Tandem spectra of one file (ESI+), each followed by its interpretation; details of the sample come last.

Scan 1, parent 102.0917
  43.0549, 1.000 = C3H7+ (C2H5NO lost)
  42.0344, 0.464 = C2H4N+ (C3H8O lost)
  41.0392, 0.204 = C3H5+ (C2H7NO lost)
  61.0084, 0.092
  44.0585, 0.049
Identity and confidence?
Tentative composition C5H12NO+. Estimated probability 0.87. tR 906 s.

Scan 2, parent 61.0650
  43.0529, 1.000 = C3H7+ (H2O lost)
  40.4957, 0.460
  54.9855, 0.111
  40.9692, 0.098
  40.6931, 0.083
  43.1119, 0.060
  46.6574, 0.056
Identity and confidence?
Tentative composition C3H9O+. Estimated probability 0.73. tR 560 s.
Ranked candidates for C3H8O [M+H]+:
0.14 Methoxyethane, CCOC
0.08 propan-2-ol, CC(C)O
0.03 1-propanol, CCCO
0.75 other

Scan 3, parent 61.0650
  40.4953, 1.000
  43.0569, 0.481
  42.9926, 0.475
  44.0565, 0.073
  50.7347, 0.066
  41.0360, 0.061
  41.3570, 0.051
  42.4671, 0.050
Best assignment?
Tentative composition C3H9O+. Some main peaks are unassigned, so the spectrum may be mixed. tR 608 s.

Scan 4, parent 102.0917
  43.0548, 1.000 = C3H7+ (C2H5NO lost)
  42.0348, 0.495 = C2H4N+ (C3H8O lost)
  41.0392, 0.184 = C3H5+ (C2H7NO lost)
  61.0079, 0.101
  44.0581, 0.052
  64.0171, 0.027
  59.0495, 0.020
Which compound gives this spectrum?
Tentative composition C5H12NO+. Estimated probability 0.87. tR 837 s.

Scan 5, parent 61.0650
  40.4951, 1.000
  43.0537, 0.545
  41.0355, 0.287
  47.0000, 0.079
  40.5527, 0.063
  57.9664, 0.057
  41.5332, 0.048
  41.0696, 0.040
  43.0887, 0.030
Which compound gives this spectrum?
Tentative composition C3H9O+. This scan alone may not settle the call. Some main peaks are unassigned, so the spectrum may be mixed. tR 542 s.

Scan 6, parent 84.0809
  42.0343, 1.000 = C2H4N+ (C3H6 lost)
  43.0513, 0.289
  41.0388, 0.161 = C3H5+ (C2H5N lost)
  47.0516, 0.034
  84.0804, 0.027 = C5H10N+ precursor
Best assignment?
Ion C5H10N+, likely [M+H]+ of C5H9N; structure open. Class: Organonitrogen compounds. Estimated probability 0.88. tR 615 s.
Ranked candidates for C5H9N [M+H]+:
0.20 Isovaleronitrile, CC(C)CC#N
0.80 other

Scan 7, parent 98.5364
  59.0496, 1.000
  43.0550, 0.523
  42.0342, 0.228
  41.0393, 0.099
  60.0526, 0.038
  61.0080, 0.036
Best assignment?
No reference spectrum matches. No confident formula. tR 599 s.

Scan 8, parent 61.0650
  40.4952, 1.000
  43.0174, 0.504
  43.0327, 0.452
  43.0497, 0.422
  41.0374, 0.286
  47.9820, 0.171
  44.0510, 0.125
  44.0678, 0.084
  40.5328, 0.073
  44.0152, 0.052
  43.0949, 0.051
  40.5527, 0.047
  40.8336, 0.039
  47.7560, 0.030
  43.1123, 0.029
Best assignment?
Tentative composition C3H9O+. Some main peaks are unassigned, so the spectrum may be mixed. tR 904 s.

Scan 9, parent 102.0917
  43.0550, 1.000 = C3H7+ (C2H5NO lost)
  42.0346, 0.478 = C2H4N+ (C3H8O lost)
  41.0398, 0.219
  61.0089, 0.072
  44.0585, 0.032
  64.0169, 0.024
What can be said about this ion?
Tentative composition C5H12NO+. Estimated probability 0.87. tR 699 s.

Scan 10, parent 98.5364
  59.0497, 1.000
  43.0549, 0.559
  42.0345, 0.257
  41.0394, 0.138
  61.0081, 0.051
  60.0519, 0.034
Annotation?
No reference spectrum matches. No confident formula. tR 873 s.

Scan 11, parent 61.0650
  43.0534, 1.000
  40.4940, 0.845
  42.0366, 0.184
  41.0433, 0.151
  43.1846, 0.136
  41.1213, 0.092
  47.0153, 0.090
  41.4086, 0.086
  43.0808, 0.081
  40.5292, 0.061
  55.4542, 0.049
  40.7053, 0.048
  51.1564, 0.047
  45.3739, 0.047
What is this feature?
Tentative composition C3H9O+. This scan alone may not settle the call. Some main peaks are unassigned, so the spectrum may be mixed. tR 568 s.

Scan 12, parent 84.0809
  42.0346, 1.000 = C2H4N+ (C3H6 lost)
  43.0535, 0.264 = C3H7+ (C2H3N lost)
  41.0386, 0.101 = C3H5+ (C2H5N lost)
  47.0500, 0.038
Which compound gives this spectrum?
Ion C5H10N+, likely [M+H]+ of C5H9N; structure open. Class: Organonitrogen compounds. Estimated probability 0.88. tR 701 s.
Ranked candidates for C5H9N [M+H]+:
0.21 Isovaleronitrile, CC(C)CC#N
0.79 other

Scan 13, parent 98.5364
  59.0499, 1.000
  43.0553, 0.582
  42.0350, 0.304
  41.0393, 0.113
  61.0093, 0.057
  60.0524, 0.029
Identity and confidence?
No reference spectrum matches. No confident formula. tR 666 s.

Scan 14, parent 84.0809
  42.0346, 1.000 = C2H4N+ (C3H6 lost)
  43.0509, 0.238
  41.0392, 0.107 = C3H5+ (C2H5N lost)
  47.0478, 0.066
  49.0024, 0.028
Which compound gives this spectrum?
Tentative composition C5H10N+. Another ion of the same compound would help confirm this. Estimated probability 0.85. tR 648 s.

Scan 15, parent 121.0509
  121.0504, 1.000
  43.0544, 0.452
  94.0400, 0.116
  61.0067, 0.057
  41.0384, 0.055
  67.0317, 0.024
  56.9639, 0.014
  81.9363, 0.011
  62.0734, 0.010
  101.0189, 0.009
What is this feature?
The ion is C5H5N4+. tR 891 s.

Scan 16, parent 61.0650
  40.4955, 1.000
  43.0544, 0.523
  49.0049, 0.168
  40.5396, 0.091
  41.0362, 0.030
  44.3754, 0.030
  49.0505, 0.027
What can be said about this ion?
Tentative composition C3H9O+. This scan alone may not settle the call. Some main peaks are unassigned, so the spectrum may be mixed. tR 701 s.

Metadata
Sample origin: Fraxinus excelsior
Instrument: 6520 Q-TOF LC/MS (Agilent)
Sample: material: leaf; extract: 80% methanol; genotype: tree genotype I; health: high susceptibility to ash dieback
Project: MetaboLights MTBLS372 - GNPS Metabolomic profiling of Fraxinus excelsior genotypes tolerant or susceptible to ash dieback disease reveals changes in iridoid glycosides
Keywords: Fraxinus excelsior
